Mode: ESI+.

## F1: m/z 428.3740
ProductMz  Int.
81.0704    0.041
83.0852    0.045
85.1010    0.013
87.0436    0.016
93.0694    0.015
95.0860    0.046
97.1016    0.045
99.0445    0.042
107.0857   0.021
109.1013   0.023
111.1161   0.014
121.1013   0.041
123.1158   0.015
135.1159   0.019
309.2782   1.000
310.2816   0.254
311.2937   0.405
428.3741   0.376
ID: Tentatively CCCCCCCCC=CCCCCCCCC(=O)OCC[N+](C)(CCO)CCO or a related isomer (C25H50NO4, [M]+). tR 7.5 min.
Fragment ions: 81.0704 C6H9+; 83.0852 C6H11+; 95.0860 C7H11+; 97.1016 C7H13+; 99.0445 C5H7O2+; 121.1013 C9H13+; 309.2782 C20H37O2+ (loss of C5H13NO2); 311.2937 C20H39O2+ (loss of C5H11NO2); 428.3741 precursor
Chance of each structure for C25H50NO4 [M]+: CCCCCCCCC=CCCCCCCCC(=O)OCC[N+](C)(CCO)CCO 0.55; other 0.45

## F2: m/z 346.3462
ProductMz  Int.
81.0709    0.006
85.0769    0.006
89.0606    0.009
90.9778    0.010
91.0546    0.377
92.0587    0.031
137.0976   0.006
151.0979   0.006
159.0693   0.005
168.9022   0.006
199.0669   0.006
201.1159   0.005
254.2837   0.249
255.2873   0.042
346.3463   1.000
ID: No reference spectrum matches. Tentative formulas, best first: C24H44N+ (score 0.88, explains 48%). Under C24H44N+: peaks explained: 254.2837 C17H36N+, 91.0546 C7H7+. tR 7.6 min.

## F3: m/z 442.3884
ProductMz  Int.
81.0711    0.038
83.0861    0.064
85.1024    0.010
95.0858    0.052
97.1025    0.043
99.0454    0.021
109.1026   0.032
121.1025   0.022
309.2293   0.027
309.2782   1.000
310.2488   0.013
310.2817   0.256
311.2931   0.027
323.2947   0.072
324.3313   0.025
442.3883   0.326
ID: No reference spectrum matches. Tentative formulas, best first: C26H52NO4+ (score 0.78, explains 46%). Under C26H52NO4+: peaks explained: 323.2947 C21H39O2+, 309.2782 C20H37O2+, 95.0858 C7H11+, 83.0861 C6H11+. tR 7.6 min.

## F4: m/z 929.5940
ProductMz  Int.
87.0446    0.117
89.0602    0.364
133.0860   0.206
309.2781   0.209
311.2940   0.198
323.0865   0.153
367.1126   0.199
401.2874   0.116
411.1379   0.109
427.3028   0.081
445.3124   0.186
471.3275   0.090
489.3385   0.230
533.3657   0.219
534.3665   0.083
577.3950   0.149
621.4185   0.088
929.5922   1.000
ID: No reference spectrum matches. No formula scored well. By mass alone: 89.0602 C4H9O2+, 87.0446 C4H7O2+. Often a marker: 89.0602 (polyethylene glycol unit); isomers are possible. tR 7.7 min.

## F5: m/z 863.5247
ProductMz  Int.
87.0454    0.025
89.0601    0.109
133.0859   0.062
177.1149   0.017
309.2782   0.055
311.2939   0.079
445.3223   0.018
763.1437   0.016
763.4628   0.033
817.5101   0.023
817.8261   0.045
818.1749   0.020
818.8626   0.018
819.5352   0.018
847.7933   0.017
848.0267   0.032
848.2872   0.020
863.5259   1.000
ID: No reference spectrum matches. No formula scored well. Precursor loses CO2 to 819.5352. By mass alone: 89.0601 C4H9O2+. Often a marker: 89.0601 (polyethylene glycol unit); isomers are possible. tR 7.7 min.

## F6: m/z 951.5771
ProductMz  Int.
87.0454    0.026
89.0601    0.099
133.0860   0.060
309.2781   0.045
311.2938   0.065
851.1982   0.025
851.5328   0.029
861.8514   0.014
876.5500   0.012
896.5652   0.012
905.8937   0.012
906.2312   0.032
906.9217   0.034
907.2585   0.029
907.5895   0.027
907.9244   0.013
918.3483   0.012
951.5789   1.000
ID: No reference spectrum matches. No formula scored well. Precursor loses CO2 to 907.5895, C2H5NO2 to 876.5500. By mass alone: 89.0601 C4H9O2+. Often a marker: 89.0601 (polyethylene glycol unit); isomers are possible. tR 7.7 min.

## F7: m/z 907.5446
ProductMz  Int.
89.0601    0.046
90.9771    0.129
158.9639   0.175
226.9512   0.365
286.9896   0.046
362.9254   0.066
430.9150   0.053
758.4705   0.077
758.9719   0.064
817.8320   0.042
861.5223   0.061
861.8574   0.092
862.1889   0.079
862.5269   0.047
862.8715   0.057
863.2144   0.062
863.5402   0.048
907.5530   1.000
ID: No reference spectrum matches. No formula scored well. Precursor loses CH3NO to 862.5269. By mass alone: 89.0601 C4H9O2+. tR 7.7 min.

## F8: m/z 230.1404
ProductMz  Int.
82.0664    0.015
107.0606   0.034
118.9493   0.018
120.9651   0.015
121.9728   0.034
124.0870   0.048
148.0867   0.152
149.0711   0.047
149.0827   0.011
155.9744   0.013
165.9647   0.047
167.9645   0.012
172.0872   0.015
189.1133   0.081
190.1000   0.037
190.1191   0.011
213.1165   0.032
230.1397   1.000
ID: Tentative composition C12H16N5+. A better scan would help confirm this. tR 7.8 min.
Fragment ions: 107.0606 C6H7N2+ (loss of C6H9N3); 124.0870 C6H10N3+ (loss of C6H6N2); 148.0867 C8H10N3+ (loss of C4H6N2); 149.0827 C7H9N4+ (loss of C5H7N); 172.0872 C10H10N3+ (loss of C2H6N2); 189.1133 C10H13N4+ (loss of C2H3N); 230.1397 precursor

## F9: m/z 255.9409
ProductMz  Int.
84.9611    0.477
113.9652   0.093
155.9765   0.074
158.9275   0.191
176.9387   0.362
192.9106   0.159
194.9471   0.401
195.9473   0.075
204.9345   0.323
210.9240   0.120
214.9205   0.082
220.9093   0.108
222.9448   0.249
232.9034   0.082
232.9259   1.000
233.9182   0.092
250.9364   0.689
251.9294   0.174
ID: Likely inorganic or metal-containing ion. tR 7.9 min.

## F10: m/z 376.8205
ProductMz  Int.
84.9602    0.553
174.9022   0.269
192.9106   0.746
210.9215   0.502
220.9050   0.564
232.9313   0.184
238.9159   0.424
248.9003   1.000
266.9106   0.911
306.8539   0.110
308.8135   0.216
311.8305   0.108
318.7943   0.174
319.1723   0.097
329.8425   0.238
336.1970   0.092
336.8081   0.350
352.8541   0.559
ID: Likely inorganic or metal-containing ion. tR 7.9 min.

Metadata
Source given for the study: environmental samples
Instrument: Q Exactive
Extract: 50% ethanol swab
Material: surface swab
Setting: roommates apartment
Data set: MS Human Habitat Group 4
